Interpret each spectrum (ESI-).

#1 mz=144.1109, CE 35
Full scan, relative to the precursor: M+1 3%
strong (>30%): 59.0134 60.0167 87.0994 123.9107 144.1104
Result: Ion formula C8H15O2-; adduct and structure open. What was isolated is the M+1 isotope of that ion. Retention time: 4.9 min.

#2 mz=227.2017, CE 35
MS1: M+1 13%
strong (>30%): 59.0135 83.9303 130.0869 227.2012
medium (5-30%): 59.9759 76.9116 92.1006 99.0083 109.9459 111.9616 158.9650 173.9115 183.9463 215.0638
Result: C14H27O2-; most likely C14H28O2 as [M-H]-. No structure assigned. Retention time: 5.0 min.

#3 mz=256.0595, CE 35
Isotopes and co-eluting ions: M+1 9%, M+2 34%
strong (>30%): 108.9014 182.9698 [C4H4ClO6- (loss of C4H11N)] 219.8451
medium (5-30%): 53.0260 56.0477 59.0134 [C2H3O2-] 60.9662 79.9361 101.0240 [C4H5O3-] 102.9577 119.0346 [C4H7O4-] 173.8976 184.1271 217.7545
Result: C8H15ClNO6-; most likely C8H15NO6 as [M+Cl]-. No structure assigned. A better scan would help confirm this. Retention time: 4.9 min.
Structure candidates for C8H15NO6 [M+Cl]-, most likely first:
- N-acetylglucosamine, CC(=O)NC1C(O)OC(CO)C(O)C1O, p=0.30
- N-Acetyl-D-Mannosamine, CC(=O)NC(C=O)C(O)C(O)C(O)CO, p=0.08
- something else, p=0.62

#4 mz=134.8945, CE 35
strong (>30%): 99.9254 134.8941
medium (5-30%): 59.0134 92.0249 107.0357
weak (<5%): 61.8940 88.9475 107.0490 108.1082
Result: No annotation. Retention time: 4.9 min.

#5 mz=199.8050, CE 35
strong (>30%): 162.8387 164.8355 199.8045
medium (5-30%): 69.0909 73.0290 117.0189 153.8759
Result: Reads as inorganic or metal-containing ion. Retention time: 4.9 min.

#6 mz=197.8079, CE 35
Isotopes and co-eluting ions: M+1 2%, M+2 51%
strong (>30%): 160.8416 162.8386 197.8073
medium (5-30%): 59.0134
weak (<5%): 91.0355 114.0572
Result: Reads as inorganic or metal-containing ion. Retention time: 4.9 min.

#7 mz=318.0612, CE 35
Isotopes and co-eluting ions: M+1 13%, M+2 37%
strong (>30%): 150.0416 [C5H4N5O-] 282.0839 [C10H12N5O5- (loss of HCl)]
medium (5-30%): 84.0953 91.1254 92.9273 94.9244 133.0148 143.0712 [C7H11O3-] 251.7233 308.8226
weak (<5%): 146.9794 264.2485
Result: [M+Cl]- of C10H13N5O5, probably Guanosine, Nc1nc2c(ncn2C2OC(CO)C(O)C2O)c(=O)[nH]1. Retention time: 4.9 min.
Structure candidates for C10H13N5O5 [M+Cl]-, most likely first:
- Guanosine, Nc1nc2c(ncn2C2OC(CO)C(O)C2O)c(=O)[nH]1, p=0.85
- something else, p=0.15

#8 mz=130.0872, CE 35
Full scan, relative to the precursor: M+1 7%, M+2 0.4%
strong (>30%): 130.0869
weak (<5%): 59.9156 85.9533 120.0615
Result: Ion formula C6H12NO2-; adduct and structure open. A better scan would help confirm this. Retention time: 4.9 min.

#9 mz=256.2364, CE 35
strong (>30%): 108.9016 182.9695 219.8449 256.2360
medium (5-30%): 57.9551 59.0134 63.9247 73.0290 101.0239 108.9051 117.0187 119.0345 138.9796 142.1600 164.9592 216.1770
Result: Ion formula C16H31O2-; adduct and structure open. What was isolated is the M+1 isotope of that ion. The spectrum may be mixed. Retention time: 4.9 min.

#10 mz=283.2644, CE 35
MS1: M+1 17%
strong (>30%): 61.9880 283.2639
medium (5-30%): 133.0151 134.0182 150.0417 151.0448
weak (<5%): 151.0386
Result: Ion formula C18H35O2-; adduct and structure open. Some main peaks are unassigned, so the spectrum may be mixed. Retention time: 4.9 min.

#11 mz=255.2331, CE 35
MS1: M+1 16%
strong (>30%): 255.2326 [C16H31O2- precursor]
medium (5-30%): 59.0135 [C2H3O2-] 219.8443
weak (<5%): 81.0112 83.1035 101.0241 189.9155
Result: C16H31O2-; most likely C16H32O2 as [M-H]-. No structure assigned. Retention time: 5.0 min.

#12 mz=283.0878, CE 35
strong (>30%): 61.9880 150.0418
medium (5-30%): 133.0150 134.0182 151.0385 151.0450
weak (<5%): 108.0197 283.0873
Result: Ion formula C10H12N5O5-; adduct and structure open. What was isolated is the M+1 isotope of that ion. The spectrum may be mixed. Retention time: 4.9 min.

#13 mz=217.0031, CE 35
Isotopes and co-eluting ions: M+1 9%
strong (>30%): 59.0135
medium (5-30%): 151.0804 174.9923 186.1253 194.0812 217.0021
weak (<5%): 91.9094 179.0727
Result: Neutral losses: C2H2O to 174.9923. Formula candidates: C4H11O6P2- (57% of fragment height). Retention time: 4.9 min.

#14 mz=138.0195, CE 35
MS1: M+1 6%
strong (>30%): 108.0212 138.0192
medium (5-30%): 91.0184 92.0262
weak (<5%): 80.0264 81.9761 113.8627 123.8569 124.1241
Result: C6H4NO3-; most likely C6H5NO3 as [M-H]-. No structure assigned. Retention time: 5.0 min.

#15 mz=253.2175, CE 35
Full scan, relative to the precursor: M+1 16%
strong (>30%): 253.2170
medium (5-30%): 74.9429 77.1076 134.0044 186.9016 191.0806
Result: Best ion formula, uncertain: C16H29O2-. Retention time: 5.0 min.

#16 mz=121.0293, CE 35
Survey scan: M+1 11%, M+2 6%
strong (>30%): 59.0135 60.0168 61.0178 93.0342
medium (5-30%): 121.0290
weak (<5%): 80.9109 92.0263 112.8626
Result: C7H5O2-; most likely C7H6O2 as [M-H]-. No structure assigned. Retention time: 5.0 min.

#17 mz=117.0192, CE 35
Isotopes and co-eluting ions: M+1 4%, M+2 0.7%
strong (>30%): 73.0291 [C3H5O2- (loss of CO2)]
medium (5-30%): 99.0084 [C4H3O3- (loss of H2O)] 117.0189 [C4H5O4- precursor]
Result: [M-H]- of C4H6O4, probably Succinic acid, O=C(O)CCC(=O)O. Retention time: 4.9 min.
Structure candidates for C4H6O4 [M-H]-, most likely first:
- Succinic acid, O=C(O)CCC(=O)O, p=0.72
- something else, p=0.28

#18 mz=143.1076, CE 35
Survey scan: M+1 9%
strong (>30%): 59.0135 [C2H3O2- (loss of C6H12)] 143.1073 [C8H15O2- precursor]
Result: C8H15O2-; most likely C8H16O2 as [M-H]-. No structure assigned. Retention time: 5.0 min.
Structure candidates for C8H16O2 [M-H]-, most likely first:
- Hexyl acetate, CCCCCCOC(C)=O, p=0.25
- something else, p=0.75

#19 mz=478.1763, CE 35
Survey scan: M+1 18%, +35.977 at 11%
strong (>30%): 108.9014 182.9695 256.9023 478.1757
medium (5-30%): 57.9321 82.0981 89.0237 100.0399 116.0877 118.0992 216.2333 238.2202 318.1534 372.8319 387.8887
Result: Ion formula C19H29N2O12-; adduct and structure open. What was isolated is the M+1 isotope of that ion. Retention time: 4.9 min.

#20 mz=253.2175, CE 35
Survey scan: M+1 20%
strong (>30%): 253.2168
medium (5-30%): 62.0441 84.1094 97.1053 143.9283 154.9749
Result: Best ion formula, uncertain: C16H29O2-. Retention time: 4.9 min.

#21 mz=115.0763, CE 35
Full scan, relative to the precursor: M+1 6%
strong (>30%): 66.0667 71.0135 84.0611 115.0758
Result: C6H11O2-; most likely C6H12O2 as [M-H]-. No structure assigned. Retention time: 4.9 min.

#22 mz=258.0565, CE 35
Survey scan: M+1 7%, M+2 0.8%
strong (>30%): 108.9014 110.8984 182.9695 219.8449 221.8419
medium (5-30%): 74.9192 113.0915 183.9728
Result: Reads as inorganic or metal-containing ion. Retention time: 4.9 min.

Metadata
Organism: Vibrio cholerae
Mass spectrometer: Thermo Fusion Orbitrap
Study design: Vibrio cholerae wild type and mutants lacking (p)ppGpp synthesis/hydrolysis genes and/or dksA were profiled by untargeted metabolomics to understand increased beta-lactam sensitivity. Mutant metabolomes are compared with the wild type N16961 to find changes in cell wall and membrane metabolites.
Genotype: wild type
Method: hilic neg
Material: bacterial cells
Strain: N16961 background
Dataset: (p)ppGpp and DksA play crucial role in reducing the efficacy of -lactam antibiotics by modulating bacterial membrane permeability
